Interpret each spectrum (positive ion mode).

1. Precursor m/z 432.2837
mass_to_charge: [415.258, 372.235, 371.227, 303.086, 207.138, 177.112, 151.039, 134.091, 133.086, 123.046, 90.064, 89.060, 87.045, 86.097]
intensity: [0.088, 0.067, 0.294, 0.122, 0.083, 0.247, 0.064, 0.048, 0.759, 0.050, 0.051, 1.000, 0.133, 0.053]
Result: By mass alone: 89.060 C4H9O2+, 87.045 C4H7O2+, 86.097 C5H12N+. No formula scored well. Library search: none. Elutes at 120 s.

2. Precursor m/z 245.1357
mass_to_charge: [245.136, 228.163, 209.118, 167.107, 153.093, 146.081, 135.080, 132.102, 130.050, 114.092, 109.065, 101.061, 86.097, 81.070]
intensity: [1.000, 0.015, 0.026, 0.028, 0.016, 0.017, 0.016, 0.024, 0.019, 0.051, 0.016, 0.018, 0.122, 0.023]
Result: By mass alone: 114.092 C6H12NO+, 81.070 C6H9+. No formula scored well. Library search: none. Elutes at 121 s.

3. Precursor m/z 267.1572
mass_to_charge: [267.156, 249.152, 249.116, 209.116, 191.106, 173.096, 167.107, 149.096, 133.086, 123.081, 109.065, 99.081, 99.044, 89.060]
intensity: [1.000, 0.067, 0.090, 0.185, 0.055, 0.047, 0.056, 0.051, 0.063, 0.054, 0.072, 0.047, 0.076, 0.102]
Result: Ion formula probably C13H24NaO4+. This spectrum alone may not be enough to confirm it. Elutes at 124 s.

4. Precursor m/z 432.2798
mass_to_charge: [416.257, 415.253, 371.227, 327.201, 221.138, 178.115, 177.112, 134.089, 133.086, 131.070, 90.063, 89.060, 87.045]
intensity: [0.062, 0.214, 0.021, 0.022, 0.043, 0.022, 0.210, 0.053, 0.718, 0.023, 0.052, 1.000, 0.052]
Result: Neutral losses: NH3 to 415.253. Fragments: 415.253 C18H39O10+, 221.138 C10H21O5+, 177.112 C8H17O4+, 89.060 C4H9O2+, 87.045 C4H7O2+. [M+NH4]+ of C18H38O10, probably Nonaethylene glycol, OCCOCCOCCOCCOCCOCCOCCOCCOCCO. Likely class: Organooxygen compounds. Elutes at 128 s.
Possible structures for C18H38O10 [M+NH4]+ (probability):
0.88 Nonaethylene glycol, OCCOCCOCCOCCOCCOCCOCCOCCOCCO
0.12 other

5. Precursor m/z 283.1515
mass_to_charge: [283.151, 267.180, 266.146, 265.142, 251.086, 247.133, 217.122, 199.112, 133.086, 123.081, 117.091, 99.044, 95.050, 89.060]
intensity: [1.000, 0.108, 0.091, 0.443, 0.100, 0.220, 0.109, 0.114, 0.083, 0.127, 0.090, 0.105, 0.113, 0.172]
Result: Neutral losses: H2O to 265.142. Ion formula probably C13H24NaO5+. This scan alone may not settle the call. Elutes at 130 s.

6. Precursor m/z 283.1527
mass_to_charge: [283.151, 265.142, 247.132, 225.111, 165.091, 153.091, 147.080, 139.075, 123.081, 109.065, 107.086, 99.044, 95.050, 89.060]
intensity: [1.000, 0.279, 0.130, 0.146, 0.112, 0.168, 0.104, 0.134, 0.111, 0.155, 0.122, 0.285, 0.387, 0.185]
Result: Neutral losses: H2O to 265.142, 2 H2O to 247.132. By mass alone: 123.081 C8H11O+, 109.065 C7H9O+, 107.086 C8H11+, 99.044 C5H7O2+, 95.050 C6H7O+, 89.060 C4H9O2+. No formula scored well. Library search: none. Elutes at 139 s.

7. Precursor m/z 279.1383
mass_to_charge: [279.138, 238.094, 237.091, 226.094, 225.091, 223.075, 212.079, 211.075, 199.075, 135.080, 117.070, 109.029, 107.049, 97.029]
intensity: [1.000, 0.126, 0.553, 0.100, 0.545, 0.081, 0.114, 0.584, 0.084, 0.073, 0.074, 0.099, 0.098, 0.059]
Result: Neutral losses: C3H6 to 237.091, C4H8 to 223.075, C5H8 to 211.075. Fragments: 237.091 C16H13O2+, 225.091 C15H13O2+, 211.075 C14H11O2+, 199.075 C13H11O2+, 109.029 C6H5O2+, 107.049 C7H7O+. Likely formula C19H18O2 ([M+H]+, ion C19H19O2+). Elutes at 142 s.
Possible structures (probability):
0.30 Oc1ccc2cc1Oc1ccc(cc1)CCC=CC=CC2 as [M+H]+
0.05 Oc1ccc2cc1Oc1ccc(cc1)CCC=CC(O)CC2 as [M+H-H2O]+
0.65 other

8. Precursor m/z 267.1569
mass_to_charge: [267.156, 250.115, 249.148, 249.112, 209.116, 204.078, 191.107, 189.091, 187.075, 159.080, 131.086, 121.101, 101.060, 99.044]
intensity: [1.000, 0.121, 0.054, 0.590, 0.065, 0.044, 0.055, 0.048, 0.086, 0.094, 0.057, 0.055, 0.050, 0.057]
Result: Ion formula probably C13H24NaO4+. This spectrum alone may not be enough to confirm it. Elutes at 144 s.

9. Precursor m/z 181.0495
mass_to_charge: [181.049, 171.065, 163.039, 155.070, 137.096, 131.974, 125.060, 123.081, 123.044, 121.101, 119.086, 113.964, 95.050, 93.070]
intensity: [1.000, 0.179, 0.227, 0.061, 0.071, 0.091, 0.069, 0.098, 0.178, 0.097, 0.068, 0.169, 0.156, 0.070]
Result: Neutral losses: H2O to 163.039, C3H2O3 to 95.050. Composition C9H9O4+; not identified further. Possibly formed in the source. Elutes at 144 s.

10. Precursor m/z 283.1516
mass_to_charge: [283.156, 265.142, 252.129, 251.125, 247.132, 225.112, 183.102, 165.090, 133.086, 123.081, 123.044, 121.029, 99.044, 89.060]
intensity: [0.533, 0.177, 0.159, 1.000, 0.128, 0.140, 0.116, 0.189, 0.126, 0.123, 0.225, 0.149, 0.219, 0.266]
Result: Neutral losses: H2O to 265.142, CH4O to 251.125. By mass alone: 99.044 C5H7O2+, 89.060 C4H9O2+. Candidate ion formulas, none certain: C13H24NaO5+, score 0.30. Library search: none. Elutes at 145 s.

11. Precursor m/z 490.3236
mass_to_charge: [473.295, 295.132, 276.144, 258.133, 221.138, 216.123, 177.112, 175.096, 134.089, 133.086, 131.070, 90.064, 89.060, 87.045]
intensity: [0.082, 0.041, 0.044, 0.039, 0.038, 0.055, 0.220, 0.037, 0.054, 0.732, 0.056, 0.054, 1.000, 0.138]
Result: Main product ions: 473.295 C21H45O11+, 216.123 C10H18NO4+, 177.112 C8H17O4+, 131.070 C6H11O3+, 89.060 C4H9O2+, 87.045 C4H7O2+. Ion formula probably C21H48NO11+. Elutes at 147 s.
Possible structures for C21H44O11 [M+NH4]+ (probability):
0.37 COCCOCCOCCOCCOCCOCCOCCOCCOCCOCCO
0.63 other

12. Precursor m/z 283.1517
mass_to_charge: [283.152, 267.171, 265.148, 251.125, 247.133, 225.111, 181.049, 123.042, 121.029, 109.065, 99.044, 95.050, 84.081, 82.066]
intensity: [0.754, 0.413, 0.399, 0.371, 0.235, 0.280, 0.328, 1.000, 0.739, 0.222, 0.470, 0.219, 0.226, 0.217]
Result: Neutral losses: CH4O to 251.125. By mass alone: 99.044 C5H7O2+, 84.081 C5H10N+, 82.066 C5H8N+. No formula scored well. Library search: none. Elutes at 150 s.

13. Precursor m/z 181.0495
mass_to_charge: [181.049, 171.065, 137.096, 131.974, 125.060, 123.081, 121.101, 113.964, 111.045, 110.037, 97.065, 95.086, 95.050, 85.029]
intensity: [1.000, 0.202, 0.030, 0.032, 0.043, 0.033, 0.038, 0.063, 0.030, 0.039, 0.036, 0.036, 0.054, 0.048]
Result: Neutral losses: C3H2O3 to 95.050. Fragment formulas: 125.060 C7H9O2+, 97.065 C6H9O+, 95.050 C6H7O+, 85.029 C4H5O2+. [M+H-H2O]+ of C9H10O5; best candidate, uncertain: Syringic acid, COc1cc(C(=O)O)cc(OC)c1O. Elutes at 156 s.

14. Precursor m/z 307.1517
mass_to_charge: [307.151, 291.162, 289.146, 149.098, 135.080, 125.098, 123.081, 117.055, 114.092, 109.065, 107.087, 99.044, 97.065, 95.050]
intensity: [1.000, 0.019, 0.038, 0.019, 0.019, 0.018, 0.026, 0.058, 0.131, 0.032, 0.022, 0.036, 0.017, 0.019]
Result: Fragments: 117.055 C5H9O3+, 99.044 C5H7O2+. Likely formula C15H24O5 ([M+Na]+, ion C15H24NaO5+). Elutes at 163 s.

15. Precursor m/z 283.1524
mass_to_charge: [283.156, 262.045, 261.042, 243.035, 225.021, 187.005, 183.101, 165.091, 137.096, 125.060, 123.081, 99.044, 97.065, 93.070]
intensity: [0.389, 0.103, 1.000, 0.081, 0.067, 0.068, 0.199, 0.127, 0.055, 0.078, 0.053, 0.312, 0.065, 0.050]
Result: Ion formula probably C15H23O5+. This scan alone may not settle the call. Some main peaks are unassigned, so the spectrum may be mixed. Elutes at 167 s.

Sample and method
Listed for the study as a whole: Homo sapiens, environmental samples
Instrument: Orbitrap (Q-Exactive)
Preparation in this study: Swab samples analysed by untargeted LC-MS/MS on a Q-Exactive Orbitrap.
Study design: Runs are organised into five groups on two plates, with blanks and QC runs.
Material: swab
